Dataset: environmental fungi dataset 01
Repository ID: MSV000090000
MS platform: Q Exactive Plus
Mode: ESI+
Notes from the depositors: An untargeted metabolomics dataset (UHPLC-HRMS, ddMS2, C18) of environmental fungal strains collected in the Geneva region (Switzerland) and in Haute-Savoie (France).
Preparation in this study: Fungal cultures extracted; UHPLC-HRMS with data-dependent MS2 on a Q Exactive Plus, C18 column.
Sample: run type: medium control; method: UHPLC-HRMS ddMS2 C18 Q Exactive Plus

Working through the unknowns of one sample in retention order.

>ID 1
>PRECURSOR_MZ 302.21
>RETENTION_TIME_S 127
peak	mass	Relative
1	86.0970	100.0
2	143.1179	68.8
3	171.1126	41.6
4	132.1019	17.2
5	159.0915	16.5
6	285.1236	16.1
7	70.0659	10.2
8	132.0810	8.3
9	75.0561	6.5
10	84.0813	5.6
No formula scored well. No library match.

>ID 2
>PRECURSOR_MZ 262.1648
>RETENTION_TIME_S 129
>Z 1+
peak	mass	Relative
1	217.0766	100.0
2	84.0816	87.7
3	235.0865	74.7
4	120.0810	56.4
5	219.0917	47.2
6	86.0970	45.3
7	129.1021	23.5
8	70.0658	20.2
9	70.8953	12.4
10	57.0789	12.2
No formula scored well. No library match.

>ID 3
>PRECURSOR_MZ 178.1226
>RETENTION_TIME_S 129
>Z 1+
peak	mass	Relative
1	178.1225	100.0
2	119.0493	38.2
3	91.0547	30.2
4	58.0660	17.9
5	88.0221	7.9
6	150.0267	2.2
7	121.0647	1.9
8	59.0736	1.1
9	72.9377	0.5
No formula scored well. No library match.
